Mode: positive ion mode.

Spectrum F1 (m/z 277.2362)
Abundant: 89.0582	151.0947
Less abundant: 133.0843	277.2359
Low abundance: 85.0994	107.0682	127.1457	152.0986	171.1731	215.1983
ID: C15H33O4+; most likely C15H32O4 as [M+H]+. No structure assigned. A better scan would help confirm this. RT = 450 s.
Ranked candidates for C15H32O4 [M+H]+: 36% 2-[2-(2-nonoxyethoxy)ethoxy]ethanol, CCCCCCCCCOCCOCCOCCO; 64% not listed
Peak formulas, by exact mass: 151.0947: C6H15O4+ (C9H18 lost); 171.1731: C11H23O+ (C4H10O3 lost); 215.1983: C13H27O2+ (C2H6O2 lost); 277.2359: C15H33O4+ (precursor)

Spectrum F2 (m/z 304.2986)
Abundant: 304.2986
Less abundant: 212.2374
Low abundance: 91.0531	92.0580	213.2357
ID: Best ion formula, uncertain: C21H38N+. The call may need more than this one scan. RT = 464 s

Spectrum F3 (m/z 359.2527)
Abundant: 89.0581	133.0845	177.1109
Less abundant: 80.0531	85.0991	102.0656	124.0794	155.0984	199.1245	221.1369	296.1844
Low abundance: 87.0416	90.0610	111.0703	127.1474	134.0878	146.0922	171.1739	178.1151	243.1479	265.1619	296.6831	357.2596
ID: Fragments with one fitting formula: 171.1739 C11H23O+, 102.0656 C3H8N3O+. No formula scored well. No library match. RT = 465 s

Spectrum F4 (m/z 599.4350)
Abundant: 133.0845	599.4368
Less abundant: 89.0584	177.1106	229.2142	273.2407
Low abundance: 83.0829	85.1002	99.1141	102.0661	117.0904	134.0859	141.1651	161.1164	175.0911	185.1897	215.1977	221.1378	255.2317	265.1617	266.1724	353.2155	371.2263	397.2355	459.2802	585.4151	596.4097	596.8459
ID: Tentative formulas, best first: C30H63O11+ (74% of fragment height). If right, neutral C30H62O11, [M+H]+. Assuming C30H63O11+: fragments: 585.4151 C29H61O11+, 371.2263 C16H35O9+, 353.2155 C16H33O8+, 273.2407 C16H33O3+, 265.1617 C12H25O6+, 229.2142 C14H29O2+, 221.1378 C10H21O5+, 177.1106 C8H17O4+, 161.1164 C8H17O3+, 133.0845 C6H13O3+, 117.0904 C6H13O2+, 89.0584 C4H9O2+, 85.1002 C6H13+. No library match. RT = 472 s

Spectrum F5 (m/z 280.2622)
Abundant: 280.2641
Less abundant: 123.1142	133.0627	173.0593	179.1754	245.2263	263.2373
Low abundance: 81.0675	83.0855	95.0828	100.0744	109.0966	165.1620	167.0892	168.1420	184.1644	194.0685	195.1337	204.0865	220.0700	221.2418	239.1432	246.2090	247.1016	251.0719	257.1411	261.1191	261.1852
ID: Fragments with one fitting formula: 165.1620 C12H21+, 83.0855 C6H11+. No formula scored well. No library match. RT = 474 s

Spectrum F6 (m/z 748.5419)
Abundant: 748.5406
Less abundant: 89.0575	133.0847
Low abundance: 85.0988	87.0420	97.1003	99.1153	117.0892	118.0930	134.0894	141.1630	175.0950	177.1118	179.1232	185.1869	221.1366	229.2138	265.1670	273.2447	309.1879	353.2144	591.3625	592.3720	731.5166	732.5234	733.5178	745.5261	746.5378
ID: Fragments with one fitting formula: 141.1630 C10H21+, 133.0847 C6H13O3+. No formula scored well. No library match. RT = 494 s

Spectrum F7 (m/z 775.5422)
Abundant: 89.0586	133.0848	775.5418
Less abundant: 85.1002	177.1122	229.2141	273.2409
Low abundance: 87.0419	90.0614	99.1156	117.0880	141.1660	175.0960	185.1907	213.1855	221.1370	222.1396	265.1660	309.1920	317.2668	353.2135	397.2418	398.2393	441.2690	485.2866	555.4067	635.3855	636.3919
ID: Fragments with one fitting formula: 133.0848 C6H13O3+, 99.1156 C7H15+, 89.0586 C4H9O2+, 85.1002 C6H13+. No formula scored well. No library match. RT = 495 s

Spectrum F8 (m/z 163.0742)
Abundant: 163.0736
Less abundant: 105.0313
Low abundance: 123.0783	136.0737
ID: Composition C10H11O2+; not identified further. Possibly formed in the source. RT = 499 s

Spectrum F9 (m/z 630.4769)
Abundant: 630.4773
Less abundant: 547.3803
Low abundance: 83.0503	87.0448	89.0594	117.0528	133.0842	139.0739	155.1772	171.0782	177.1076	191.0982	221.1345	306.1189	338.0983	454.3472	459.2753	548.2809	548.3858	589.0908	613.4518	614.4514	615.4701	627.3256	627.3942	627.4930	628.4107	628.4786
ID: Best ion formula, uncertain: C31H68NO11+. RT = 500 s

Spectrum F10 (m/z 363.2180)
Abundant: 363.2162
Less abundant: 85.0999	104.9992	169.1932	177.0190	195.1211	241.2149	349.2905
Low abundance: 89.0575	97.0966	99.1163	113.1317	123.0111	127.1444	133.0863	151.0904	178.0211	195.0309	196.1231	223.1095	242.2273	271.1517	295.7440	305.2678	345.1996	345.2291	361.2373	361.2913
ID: C18H35O5S+; most likely C18H34O5S as [M+H]+. No structure assigned. RT = 505 s.
Peak formulas, by exact mass: 85.0999: C6H13+; 99.1163: C7H15+; 104.9992: C3H5O2S+; 113.1317: C8H17+; 123.0111: C3H7O3S+; 169.1932: C12H25+ (C6H10O5S lost); 195.0309: C6H11O5S+ (C12H24 lost); 195.1211: C8H19O5+ (C10H16S lost); 241.2149: C15H29O2+ (C3H6O3S lost); 271.1517: C14H23O5+ (C4H12S lost); 363.2162: C18H35O5S+ (precursor)

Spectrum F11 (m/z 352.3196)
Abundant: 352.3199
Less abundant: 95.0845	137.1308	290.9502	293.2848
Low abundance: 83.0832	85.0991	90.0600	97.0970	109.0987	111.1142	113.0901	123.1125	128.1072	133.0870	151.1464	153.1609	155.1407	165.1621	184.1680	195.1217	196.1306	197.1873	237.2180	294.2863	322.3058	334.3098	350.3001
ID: Best ion formula, uncertain: C22H42NO2+. RT = 505 s

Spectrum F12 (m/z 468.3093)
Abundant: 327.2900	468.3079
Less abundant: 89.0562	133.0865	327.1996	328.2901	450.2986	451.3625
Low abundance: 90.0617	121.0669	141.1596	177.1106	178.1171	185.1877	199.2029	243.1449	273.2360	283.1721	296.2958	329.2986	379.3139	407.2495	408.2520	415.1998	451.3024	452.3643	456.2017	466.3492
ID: Best ion formula, uncertain: C22H47NO7P+. RT = 505 s

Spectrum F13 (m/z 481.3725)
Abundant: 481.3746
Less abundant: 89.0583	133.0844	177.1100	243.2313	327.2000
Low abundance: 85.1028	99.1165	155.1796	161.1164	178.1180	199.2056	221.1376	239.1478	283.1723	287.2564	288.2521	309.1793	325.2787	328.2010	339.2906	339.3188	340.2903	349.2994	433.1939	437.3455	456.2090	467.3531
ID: Fragments with one fitting formula: 161.1164 C8H17O3+, 99.1165 C7H15+. No formula scored well. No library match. RT = 507 s

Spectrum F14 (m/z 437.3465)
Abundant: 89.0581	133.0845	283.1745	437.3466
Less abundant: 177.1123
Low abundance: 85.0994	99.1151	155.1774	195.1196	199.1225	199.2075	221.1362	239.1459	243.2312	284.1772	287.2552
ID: Best ion formula, uncertain: C23H49O7+. A better scan would help confirm this. RT = 514 s

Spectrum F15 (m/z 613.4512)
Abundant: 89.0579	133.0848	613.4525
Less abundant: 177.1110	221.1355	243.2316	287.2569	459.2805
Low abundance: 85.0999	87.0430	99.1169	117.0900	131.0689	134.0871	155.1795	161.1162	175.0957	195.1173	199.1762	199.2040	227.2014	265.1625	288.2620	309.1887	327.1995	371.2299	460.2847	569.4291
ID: Fragments with one fitting formula: 161.1162 C8H17O3+, 133.0848 C6H13O3+, 117.0900 C6H13O2+, 87.0430 C4H7O2+, 85.0999 C6H13+. Tentative formulas, best first: C32H61N4O7+ (73% of fragment height). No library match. RT = 520 s

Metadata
Study organism: Sediment community
MS platform: maXis
Sample metadata: method: maXis; material: sediment extract
Title: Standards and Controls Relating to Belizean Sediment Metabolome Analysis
